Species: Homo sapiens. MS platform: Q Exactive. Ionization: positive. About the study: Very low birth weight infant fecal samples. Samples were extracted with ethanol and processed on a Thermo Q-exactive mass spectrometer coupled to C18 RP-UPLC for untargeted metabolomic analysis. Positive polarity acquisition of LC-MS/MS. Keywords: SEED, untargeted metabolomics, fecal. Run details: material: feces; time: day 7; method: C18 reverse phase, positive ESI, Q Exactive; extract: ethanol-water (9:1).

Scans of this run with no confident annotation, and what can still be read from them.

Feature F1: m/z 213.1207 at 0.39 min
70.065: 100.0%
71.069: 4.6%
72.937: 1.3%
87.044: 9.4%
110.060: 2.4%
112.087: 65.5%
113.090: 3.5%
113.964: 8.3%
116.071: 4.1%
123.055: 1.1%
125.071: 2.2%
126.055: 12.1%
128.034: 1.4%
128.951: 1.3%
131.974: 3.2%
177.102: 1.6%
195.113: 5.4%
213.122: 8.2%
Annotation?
Low-mass fragments fit 87.044 C4H7O2+, 70.065 C4H8N+. Often a marker: 70.065 (proline immonium); isomers are possible. No confident formula. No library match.

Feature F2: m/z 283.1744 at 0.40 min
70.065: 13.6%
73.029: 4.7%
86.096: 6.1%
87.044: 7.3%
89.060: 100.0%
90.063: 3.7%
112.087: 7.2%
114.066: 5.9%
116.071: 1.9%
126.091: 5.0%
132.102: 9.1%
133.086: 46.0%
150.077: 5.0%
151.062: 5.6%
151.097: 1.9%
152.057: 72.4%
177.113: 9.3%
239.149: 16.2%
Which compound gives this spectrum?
Low-mass fragments fit 89.060 C4H9O2+, 87.044 C4H7O2+, 86.096 C5H12N+, 70.065 C4H8N+. Often a marker: 89.060 (polyethylene glycol unit); isomers are possible. No confident formula. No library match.

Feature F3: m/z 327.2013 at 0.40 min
70.066: 6.2%
73.029: 8.5% C3H5O2+
85.029: 2.3%
87.044: 5.5% C4H7O2+
89.060: 100.0% C4H9O2+
90.063: 2.3%
103.076: 2.1%
112.087: 4.6%
114.066: 3.9%
118.087: 9.0%
133.086: 51.3% C6H13O3+
177.112: 10.8% C8H17O4+
197.090: 5.1%
264.123: 2.1%
283.175: 10.3% C12H27O7+ (C2H4O lost)
292.116: 3.4%
310.129: 4.4%
327.200: 5.0% C14H31O8+ precursor
Best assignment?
Tentatively heptaethylene glycol, OCCOCCOCCOCCOCCOCCOCCO (C14H30O8, [M+H]+). Class: Organooxygen compounds.
Chance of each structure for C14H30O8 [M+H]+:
heptaethylene glycol, OCCOCCOCCOCCOCCOCCOCCO, p=57%
other, p=43%

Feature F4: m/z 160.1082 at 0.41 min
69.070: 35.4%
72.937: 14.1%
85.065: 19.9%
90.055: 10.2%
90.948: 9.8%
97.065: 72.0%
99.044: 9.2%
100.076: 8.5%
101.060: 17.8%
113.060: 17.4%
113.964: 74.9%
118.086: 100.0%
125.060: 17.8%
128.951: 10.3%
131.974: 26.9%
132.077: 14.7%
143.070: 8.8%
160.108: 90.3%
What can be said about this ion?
Ion C6H14N3O2+, likely [M+H]+ of C6H13N3O2; structure open.

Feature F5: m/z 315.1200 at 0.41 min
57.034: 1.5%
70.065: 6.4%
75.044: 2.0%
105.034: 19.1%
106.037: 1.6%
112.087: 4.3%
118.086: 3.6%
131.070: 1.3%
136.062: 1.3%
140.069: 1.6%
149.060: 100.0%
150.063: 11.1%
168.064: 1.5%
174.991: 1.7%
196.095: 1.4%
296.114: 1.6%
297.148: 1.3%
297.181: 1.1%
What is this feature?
Low-mass fragments fit 70.065 C4H8N+. No confident formula. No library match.

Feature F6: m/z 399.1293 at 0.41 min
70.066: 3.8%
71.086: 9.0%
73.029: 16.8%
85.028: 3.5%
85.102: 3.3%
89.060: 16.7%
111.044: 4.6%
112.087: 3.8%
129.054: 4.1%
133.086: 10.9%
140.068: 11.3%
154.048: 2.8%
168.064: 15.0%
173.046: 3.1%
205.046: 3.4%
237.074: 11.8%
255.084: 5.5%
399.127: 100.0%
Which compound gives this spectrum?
Low-mass fragments fit 89.060 C4H9O2+, 85.102 C6H13+, 85.028 C4H5O2+, 73.029 C3H5O2+, 71.086 C5H11+, 70.066 C4H8N+. Often a marker: 89.060 (polyethylene glycol unit), 70.066 (proline immonium); isomers are possible. Tentative formulas, best first: C19H19N4O6+ 0.27. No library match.

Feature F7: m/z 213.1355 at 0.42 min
70.065: 100.0% C4H8N+
71.069: 4.6%
87.044: 17.8% C4H7O2+
88.047: 1.2%
110.060: 1.8%
112.087: 74.8% C5H10N3+
113.090: 3.7%
113.964: 2.1%
126.055: 26.3% C6H8NO2+ (C3H9N3 lost)
127.058: 2.4%
128.951: 1.3%
195.112: 1.8%
213.136: 13.5% C9H17N4O2+ precursor
What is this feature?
Ion formula probably C9H17N4O2+.

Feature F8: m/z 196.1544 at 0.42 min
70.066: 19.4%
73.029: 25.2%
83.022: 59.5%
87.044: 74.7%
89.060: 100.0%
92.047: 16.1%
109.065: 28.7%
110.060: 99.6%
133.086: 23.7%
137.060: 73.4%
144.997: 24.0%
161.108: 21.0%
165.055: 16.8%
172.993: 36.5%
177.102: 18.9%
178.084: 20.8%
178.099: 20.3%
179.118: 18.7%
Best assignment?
Ion formula probably C8H22NO4+.

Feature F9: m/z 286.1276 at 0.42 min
60.081: 9.6% C3H10N+
70.065: 28.6% C4H8N+
85.029: 100.0% C4H5O2+
86.032: 4.8%
112.087: 26.8%
114.066: 5.2%
125.023: 41.0% C6H5O3+
125.107: 16.1%
140.068: 4.4%
144.102: 6.1% C7H14NO2+
153.041: 6.7%
155.118: 5.0%
209.045: 64.5% C10H9O5+ (C3H11NO lost)
210.048: 7.9%
227.055: 25.7% C10H11O6+ (C3H9N lost)
267.170: 4.5%
269.150: 4.8%
286.128: 65.7% C13H20NO6+ precursor
What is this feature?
Ion C13H20NO6+, likely [M+H]+ of C13H19NO6; structure open.
Chance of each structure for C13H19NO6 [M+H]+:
5-hydroxymethyl-2-furoylcarnitine, C[N+](C)(C)CC(CC(=O)[O-])OC(=O)c1ccc(CO)o1, p=51%
C=C(C(=C)C(=O)OC(CC(=O)[O-])C[N+](C)(C)C)C(=O)O, p=6%
other, p=43%

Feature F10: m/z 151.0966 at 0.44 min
56.965: 4.4%
89.060: 100.0% C4H9O2+ (C2H6O2 lost)
90.063: 5.4%
99.003: 3.4%
100.024: 3.3%
105.070: 3.9%
106.037: 4.7%
107.070: 4.3% C4H11O3+ (C2H4O lost)
107.086: 2.7%
122.019: 11.0%
123.081: 4.4%
124.076: 4.8%
128.019: 6.4%
128.986: 4.1%
132.004: 3.5%
133.086: 2.7%
134.097: 8.2%
151.096: 4.2% C6H15O4+ precursor
Identity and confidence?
Ion C6H15O4+, likely [M+H]+ of C6H14O4; structure open. A better scan would help confirm this.
Chance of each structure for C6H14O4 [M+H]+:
Triethylene glycol, OCCOCCOCCO, p=42%
1-[2-(2-hydroxyethoxy)ethoxy]ethanol, CC(O)OCCOCCO, p=3%
other, p=55%

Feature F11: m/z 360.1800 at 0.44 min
70.065: 39.1% C4H8N+
85.029: 38.5% C4H5O2+
97.029: 8.4% C5H5O2+
105.034: 38.5% C7H5O+
112.087: 50.2%
118.086: 9.3% C5H12NO2+
127.039: 23.1% C6H7O3+
140.068: 8.0%
145.050: 26.0% C6H9O4+
149.060: 7.9% C9H9O2+
163.075: 100.0% C10H11O2+
164.079: 9.6%
173.013: 5.0%
197.129: 7.1%
199.144: 24.5%
203.053: 9.2%
243.145: 6.0%
243.182: 25.8%
Annotation?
Ion formula probably C20H26NO5+.
Chance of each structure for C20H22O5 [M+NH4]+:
Di(propylene glycol) dibenzoate, CC(COCC(C)OC(=O)c1ccccc1)OC(=O)c1ccccc1, p=30%
2-(2-benzoyloxypropoxy)propyl benzoate, CC(COC(=O)c1ccccc1)OCC(C)OC(=O)c1ccccc1, p=3%
other, p=67%

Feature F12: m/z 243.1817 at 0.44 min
70.065: 97.3% C4H8N+
71.069: 4.3%
97.065: 2.5%
112.087: 100.0% C5H10N3+
113.090: 5.3%
114.066: 1.2%
173.012: 1.9%
191.022: 1.4%
210.124: 1.5%
224.148: 1.2%
243.182: 21.4% C11H23N4O2+ precursor
What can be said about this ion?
Ion formula probably C11H23N4O2+. Another ion of the same compound would help confirm this.

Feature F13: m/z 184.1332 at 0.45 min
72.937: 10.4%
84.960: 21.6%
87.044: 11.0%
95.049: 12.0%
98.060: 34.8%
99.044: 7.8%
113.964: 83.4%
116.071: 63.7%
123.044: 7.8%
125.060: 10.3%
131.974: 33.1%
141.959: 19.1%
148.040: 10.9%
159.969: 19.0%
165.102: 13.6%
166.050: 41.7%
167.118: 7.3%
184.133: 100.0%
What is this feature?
Ion C10H18NO2+, likely [M+H]+ of C10H17NO2; structure open.

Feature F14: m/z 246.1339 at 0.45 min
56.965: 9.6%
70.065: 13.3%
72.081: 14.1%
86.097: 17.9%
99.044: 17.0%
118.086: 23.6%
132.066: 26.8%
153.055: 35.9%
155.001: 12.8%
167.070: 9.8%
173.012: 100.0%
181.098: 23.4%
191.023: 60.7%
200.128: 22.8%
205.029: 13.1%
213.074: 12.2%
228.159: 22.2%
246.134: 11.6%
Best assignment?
Ion formula probably C11H20NO5+.

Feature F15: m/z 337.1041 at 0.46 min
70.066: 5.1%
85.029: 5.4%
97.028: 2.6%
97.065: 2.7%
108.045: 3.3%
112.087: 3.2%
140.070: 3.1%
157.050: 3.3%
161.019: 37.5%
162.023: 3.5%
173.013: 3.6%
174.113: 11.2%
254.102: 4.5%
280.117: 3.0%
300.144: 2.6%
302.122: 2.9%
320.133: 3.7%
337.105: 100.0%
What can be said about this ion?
Low-mass fragments fit 85.029 C4H5O2+, 70.066 C4H8N+. No confident formula. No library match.
